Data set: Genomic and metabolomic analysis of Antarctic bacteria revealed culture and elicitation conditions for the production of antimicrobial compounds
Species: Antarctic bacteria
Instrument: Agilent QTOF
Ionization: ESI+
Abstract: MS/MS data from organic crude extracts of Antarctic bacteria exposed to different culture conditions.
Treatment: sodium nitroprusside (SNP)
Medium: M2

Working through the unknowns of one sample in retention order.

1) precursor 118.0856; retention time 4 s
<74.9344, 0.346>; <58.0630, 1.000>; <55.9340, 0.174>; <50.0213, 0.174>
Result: Ion formula C5H12NO2+; adduct and structure open. Much of the strong signal is not assigned to this ion.

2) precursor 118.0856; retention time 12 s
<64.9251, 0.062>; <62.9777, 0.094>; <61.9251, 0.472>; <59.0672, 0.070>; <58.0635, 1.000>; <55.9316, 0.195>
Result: Ion formula C5H12NO2+; adduct and structure open. A better scan would help confirm this.
Assigned peaks: 58.0635 C3H8N+ (C2H4O2 lost)

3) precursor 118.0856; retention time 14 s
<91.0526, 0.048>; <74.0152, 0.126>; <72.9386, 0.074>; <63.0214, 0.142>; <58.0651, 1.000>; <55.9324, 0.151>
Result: Tentative composition C5H12NO2+.
Assigned peaks: 58.0651 C3H8N+ (C2H4O2 lost)

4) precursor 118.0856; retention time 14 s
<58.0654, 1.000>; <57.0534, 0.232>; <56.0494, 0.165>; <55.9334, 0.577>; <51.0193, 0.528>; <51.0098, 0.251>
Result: Ion formula C5H12NO2+; adduct and structure open. A better scan would help confirm this.

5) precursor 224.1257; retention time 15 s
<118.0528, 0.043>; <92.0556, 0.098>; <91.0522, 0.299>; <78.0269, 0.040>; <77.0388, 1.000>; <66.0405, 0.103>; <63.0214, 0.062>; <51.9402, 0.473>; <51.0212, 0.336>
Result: Ion formula C12H18NO3+; adduct and structure open. A better scan would help confirm this.
Assigned peaks: 77.0388 C6H5+; 63.0214 C5H3+; 51.0212 C4H3+

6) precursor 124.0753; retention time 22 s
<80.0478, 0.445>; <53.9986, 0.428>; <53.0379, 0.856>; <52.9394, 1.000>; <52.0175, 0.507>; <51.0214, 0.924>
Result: Likely formula C7H9NO ([M+H]+, ion C7H10NO+).
Assigned peaks: 80.0478 C5H6N+ (C2H4O lost); 53.9986 C2NO+ (C5H10 lost); 53.0379 C4H5+ (C3H5NO lost); 52.0175 C3H2N+ (C4H8O lost); 51.0214 C4H3+ (C3H7NO lost)

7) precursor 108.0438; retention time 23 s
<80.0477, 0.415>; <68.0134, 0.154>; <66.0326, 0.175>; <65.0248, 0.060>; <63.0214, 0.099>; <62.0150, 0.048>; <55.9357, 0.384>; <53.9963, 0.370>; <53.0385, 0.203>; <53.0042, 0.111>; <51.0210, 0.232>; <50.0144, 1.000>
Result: Likely formula C6H5NO ([M+H]+, ion C6H6NO+).
Assigned peaks: 80.0477 C5H6N+ (CO lost); 68.0134 C3H2NO+ (C3H4 lost); 66.0326 C4H4N+ (C2H2O lost); 63.0214 C5H3+ (CH3NO lost); 53.9963 C2NO+ (C4H6 lost); 53.0385 C4H5+ (C2HNO lost)

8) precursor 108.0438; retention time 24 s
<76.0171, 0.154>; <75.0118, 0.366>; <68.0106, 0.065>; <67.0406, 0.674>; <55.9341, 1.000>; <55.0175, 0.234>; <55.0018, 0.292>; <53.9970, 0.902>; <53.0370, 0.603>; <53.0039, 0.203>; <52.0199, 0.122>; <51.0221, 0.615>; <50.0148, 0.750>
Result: Likely formula C6H5NO ([M+H]+, ion C6H6NO+).
Assigned peaks: 55.0175 C3H3O+ (C3H3N lost); 53.9970 C2NO+ (C4H6 lost); 53.0370 C4H5+ (C2HNO lost); 51.0221 C4H3+ (C2H3NO lost)

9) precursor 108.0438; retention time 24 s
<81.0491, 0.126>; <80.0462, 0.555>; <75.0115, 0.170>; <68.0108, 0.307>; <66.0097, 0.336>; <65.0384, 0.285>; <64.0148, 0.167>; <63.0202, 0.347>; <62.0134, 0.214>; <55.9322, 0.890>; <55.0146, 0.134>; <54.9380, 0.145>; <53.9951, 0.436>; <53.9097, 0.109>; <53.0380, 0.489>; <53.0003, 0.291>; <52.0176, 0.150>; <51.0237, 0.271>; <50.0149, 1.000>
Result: Ion formula C6H6NO+; adduct and structure open. A better scan would help confirm this.

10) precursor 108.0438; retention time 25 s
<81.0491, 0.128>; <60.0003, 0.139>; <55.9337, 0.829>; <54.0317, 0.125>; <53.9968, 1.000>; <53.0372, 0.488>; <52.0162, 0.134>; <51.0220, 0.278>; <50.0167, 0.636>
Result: Likely formula C6H5NO ([M+H]+, ion C6H6NO+). A better scan would help confirm this.
Assigned peaks: 53.9968 C2NO+ (C4H6 lost); 53.0372 C4H5+ (C2HNO lost)

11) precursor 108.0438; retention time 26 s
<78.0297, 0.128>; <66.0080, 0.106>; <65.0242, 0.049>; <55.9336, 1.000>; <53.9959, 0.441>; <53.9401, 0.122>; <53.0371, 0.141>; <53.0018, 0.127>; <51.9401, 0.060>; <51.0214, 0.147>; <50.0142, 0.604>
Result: Likely formula C6H5NO ([M+H]+, ion C6H6NO+).
Candidates for C6H5NO [M+H]+, with the chance of each: Pyridine-3-carbaldehyde, O=Cc1cccnc1, p=18%; other, p=82%
Assigned peaks: 53.9959 C2NO+ (C4H6 lost); 53.0371 C4H5+ (C2HNO lost); 53.0018 C3HO+ (C3H5N lost); 51.0214 C4H3+ (C2H3NO lost)

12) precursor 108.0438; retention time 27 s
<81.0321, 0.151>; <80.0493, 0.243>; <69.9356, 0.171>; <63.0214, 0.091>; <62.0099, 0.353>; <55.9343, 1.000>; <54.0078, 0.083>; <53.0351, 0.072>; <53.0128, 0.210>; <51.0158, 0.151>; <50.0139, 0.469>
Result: Ion formula C6H6NO+; adduct and structure open. A better scan would help confirm this. Much of the strong signal is not assigned to this ion.

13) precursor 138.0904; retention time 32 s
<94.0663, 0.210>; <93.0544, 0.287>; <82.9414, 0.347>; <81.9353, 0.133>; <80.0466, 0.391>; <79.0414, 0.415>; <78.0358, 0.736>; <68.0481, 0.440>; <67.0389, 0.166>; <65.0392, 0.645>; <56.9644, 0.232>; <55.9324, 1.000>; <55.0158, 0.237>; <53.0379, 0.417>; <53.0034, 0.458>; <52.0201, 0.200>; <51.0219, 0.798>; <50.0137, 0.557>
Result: Likely formula C8H11NO ([M+H]+, ion C8H12NO+).
Candidates for C8H11NO [M+H]+, with the chance of each: 3-pyridin-2-ylpropan-1-ol, OCCCc1ccccn1, p=17%; other, p=83%
Assigned peaks: 94.0663 C6H8N+ (C2H4O lost); 68.0481 C4H6N+ (C4H6O lost); 65.0392 C5H5+ (C3H7NO lost); 53.0379 C4H5+ (C4H7NO lost); 53.0034 C3HO+ (C5H11N lost); 51.0219 C4H3+ (C4H9NO lost)

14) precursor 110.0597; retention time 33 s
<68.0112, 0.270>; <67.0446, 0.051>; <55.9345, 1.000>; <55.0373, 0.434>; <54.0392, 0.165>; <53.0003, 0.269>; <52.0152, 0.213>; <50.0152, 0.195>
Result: Likely formula C6H7NO ([M+H]+, ion C6H8NO+). Much of the strong signal is not assigned to this ion.

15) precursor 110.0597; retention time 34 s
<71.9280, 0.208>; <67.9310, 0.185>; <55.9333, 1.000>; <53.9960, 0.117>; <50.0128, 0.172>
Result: Ion formula C6H8NO+; adduct and structure open. A better scan would help confirm this. Much of the strong signal is not assigned to this ion.

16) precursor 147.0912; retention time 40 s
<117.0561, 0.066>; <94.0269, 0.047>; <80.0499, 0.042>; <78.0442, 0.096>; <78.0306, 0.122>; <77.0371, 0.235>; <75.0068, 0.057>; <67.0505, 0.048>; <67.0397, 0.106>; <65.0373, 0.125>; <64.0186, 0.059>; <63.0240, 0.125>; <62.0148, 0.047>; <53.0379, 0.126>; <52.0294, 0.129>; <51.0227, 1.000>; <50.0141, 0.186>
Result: [M+H]+ of C9H10N2; best candidate, uncertain: Dimethylbenzimidazole, Cc1cc2nc[nH]c2cc1C.
Candidates for C9H10N2 [M+H]+, with the chance of each: Dimethylbenzimidazole, Cc1cc2nc[nH]c2cc1C, p=51%; 1,3-Dimethylpyrrolo[1,2-a]pyrazine, Cc1cn2cccc2c(C)n1, p=6%; 3,4-Dimethylpyrrolo[1,2-a]pyrazine, Cc1ncc2cccn2c1C, p=5%; other, p=38%
Assigned peaks: 80.0499 C5H6N+ (C4H5N lost); 77.0371 C6H5+ (C3H6N2 lost); 65.0373 C5H5+ (C4H6N2 lost); 64.0186 C4H2N+ (C5H9N lost); 63.0240 C5H3+ (C4H8N2 lost); 53.0379 C4H5+ (C5H6N2 lost); 51.0227 C4H3+ (C5H8N2 lost)

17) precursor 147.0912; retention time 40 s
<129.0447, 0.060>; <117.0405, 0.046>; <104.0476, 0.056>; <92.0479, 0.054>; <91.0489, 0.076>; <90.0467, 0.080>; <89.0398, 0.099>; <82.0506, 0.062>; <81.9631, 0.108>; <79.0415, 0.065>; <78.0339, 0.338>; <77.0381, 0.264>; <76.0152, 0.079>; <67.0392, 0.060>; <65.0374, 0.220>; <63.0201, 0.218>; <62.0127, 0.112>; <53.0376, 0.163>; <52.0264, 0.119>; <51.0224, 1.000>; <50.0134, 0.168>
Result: [M+H]+ of C9H10N2; best candidate, uncertain: Dimethylbenzimidazole, Cc1cc2nc[nH]c2cc1C.
Candidates for C9H10N2 [M+H]+, with the chance of each: Dimethylbenzimidazole, Cc1cc2nc[nH]c2cc1C, p=51%; 1,3-Dimethylpyrrolo[1,2-a]pyrazine, Cc1cn2cccc2c(C)n1, p=6%; 3,4-Dimethylpyrrolo[1,2-a]pyrazine, Cc1ncc2cccn2c1C, p=5%; other, p=38%
Assigned peaks: 104.0476 C7H6N+ (C2H5N lost); 92.0479 C6H6N+ (C3H5N lost); 89.0398 C7H5+ (C2H6N2 lost); 78.0339 C5H4N+ (C4H7N lost); 77.0381 C6H5+ (C3H6N2 lost); 65.0374 C5H5+ (C4H6N2 lost); 53.0376 C4H5+ (C5H6N2 lost); 51.0224 C4H3+ (C5H8N2 lost)

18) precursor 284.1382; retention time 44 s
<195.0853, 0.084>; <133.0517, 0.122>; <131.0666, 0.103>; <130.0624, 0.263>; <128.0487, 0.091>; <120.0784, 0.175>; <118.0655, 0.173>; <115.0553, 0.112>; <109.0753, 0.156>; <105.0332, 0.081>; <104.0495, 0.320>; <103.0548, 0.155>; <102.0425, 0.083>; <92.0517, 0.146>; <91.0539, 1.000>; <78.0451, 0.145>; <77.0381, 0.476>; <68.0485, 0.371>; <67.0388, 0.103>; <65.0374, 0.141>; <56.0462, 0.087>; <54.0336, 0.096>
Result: Likely formula C16H17N3O2 ([M+H]+, ion C16H18N3O2+).
Assigned peaks: 128.0487 C9H6N+; 118.0655 C8H8N+; 115.0553 C9H7+; 109.0753 C6H9N2+; 105.0332 C7H5O+; 104.0495 C7H6N+; 103.0548 C8H7+; 91.0539 C7H7+; 77.0381 C6H5+; 68.0485 C4H6N+; 65.0374 C5H5+; 54.0336 C3H4N+

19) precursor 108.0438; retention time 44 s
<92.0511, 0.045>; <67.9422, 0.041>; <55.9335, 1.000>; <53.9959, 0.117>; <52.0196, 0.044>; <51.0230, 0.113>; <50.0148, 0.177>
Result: Likely formula C6H5NO ([M+H]+, ion C6H6NO+). Much of the strong signal is not assigned to this ion.

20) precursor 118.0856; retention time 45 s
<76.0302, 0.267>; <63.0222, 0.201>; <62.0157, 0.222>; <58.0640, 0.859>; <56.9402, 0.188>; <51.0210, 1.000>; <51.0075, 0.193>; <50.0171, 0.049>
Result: Ion formula C5H12NO2+; adduct and structure open. A better scan would help confirm this. Much of the strong signal is not assigned to this ion.

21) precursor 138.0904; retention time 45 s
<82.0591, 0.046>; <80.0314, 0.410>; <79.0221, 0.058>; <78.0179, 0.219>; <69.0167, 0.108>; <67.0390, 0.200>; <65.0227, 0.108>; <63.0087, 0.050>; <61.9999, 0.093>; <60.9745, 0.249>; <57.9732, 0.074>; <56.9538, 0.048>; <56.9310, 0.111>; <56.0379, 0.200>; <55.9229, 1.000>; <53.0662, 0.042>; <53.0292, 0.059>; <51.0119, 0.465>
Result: Tentative composition C8H12NO+. A better scan would help confirm this. Much of the strong signal is not assigned to this ion.

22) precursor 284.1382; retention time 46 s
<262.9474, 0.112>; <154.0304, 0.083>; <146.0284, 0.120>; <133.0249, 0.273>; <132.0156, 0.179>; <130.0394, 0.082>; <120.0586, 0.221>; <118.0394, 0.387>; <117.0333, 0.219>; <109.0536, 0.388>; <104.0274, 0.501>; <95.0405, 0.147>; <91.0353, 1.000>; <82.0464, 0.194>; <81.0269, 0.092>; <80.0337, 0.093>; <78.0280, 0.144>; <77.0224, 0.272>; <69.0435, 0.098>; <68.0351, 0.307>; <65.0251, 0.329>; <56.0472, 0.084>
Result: Ion formula C16H18N3O2+; adduct and structure open. A better scan would help confirm this. Much of the strong signal is not assigned to this ion.
